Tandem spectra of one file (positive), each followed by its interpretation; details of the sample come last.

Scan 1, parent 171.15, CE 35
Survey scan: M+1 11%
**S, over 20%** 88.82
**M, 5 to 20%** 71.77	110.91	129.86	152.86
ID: Tentative composition C9H19N2O+. The call may need more than this one scan. RT = 1071 s

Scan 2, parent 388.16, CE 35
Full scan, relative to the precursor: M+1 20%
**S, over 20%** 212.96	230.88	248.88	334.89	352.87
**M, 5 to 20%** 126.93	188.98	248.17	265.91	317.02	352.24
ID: Tentative composition C17H26NO9+. The call may need more than this one scan. RT = 1031 s

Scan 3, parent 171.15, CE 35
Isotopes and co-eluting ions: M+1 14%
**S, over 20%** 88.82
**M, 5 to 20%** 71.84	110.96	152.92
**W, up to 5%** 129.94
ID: Tentative composition C9H19N2O+. The call may need more than this one scan. RT = 1084 s

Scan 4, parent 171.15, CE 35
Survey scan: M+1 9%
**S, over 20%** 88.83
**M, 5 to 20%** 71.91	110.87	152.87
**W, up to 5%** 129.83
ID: Tentative composition C9H19N2O+. The call may need more than this one scan. RT = 1086 s

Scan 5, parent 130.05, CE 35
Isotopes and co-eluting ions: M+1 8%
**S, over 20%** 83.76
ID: Tentative composition C5H8NO3+. The call may need more than this one scan. RT = 1048 s

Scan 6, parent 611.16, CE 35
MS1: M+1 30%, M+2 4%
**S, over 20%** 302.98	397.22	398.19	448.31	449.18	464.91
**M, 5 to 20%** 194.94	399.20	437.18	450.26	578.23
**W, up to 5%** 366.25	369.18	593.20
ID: Tentative composition C27H31O16+. The call may need more than this one scan. RT = 1062 s

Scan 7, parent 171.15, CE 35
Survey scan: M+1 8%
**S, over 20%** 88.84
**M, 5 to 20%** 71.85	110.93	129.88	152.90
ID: Tentative composition C9H19N2O+. The call may need more than this one scan. RT = 1075 s

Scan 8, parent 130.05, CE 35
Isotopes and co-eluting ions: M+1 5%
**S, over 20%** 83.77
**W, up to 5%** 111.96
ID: Tentative composition C5H8NO3+. The call may need more than this one scan. RT = 1064 s

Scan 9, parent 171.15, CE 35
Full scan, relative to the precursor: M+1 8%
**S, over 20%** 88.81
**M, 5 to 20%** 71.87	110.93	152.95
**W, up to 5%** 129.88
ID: Tentative composition C9H19N2O+. The call may need more than this one scan. RT = 1088 s

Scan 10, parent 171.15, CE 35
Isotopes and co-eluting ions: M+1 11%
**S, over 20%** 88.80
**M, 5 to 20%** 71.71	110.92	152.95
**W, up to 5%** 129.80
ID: Tentative composition C9H19N2O+. The call may need more than this one scan. RT = 1069 s

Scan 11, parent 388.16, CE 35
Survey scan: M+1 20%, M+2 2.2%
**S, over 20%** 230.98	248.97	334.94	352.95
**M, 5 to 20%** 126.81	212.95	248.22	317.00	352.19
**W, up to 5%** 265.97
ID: Tentative composition C17H26NO9+. The call may need more than this one scan. RT = 1028 s

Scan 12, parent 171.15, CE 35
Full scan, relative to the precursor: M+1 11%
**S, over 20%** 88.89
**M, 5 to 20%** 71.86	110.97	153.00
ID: Tentative composition C9H19N2O+. The call may need more than this one scan. RT = 1073 s

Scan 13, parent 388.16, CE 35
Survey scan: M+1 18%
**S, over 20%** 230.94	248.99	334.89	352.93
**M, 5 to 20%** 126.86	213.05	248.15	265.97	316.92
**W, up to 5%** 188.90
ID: Tentative composition C17H26NO9+. The call may need more than this one scan. RT = 1034 s

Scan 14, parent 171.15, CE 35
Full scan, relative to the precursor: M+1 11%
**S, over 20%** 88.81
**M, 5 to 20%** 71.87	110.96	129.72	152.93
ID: Tentative composition C9H19N2O+. The call may need more than this one scan. RT = 1047 s

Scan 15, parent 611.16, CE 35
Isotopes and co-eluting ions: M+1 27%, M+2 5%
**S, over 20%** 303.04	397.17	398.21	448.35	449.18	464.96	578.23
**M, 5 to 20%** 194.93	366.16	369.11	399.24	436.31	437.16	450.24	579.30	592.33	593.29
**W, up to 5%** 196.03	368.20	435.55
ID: Tentative composition C27H31O16+. The call may need more than this one scan. Estimated probability 0.76. RT = 1048 s

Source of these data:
Study organism: Solanum lycopersicum
MS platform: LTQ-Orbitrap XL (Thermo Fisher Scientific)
This injection: tissue: fruit; dev stage: stage 4 fruit; organism: Solanum lycopersicum; isolate: KTP001
Dataset: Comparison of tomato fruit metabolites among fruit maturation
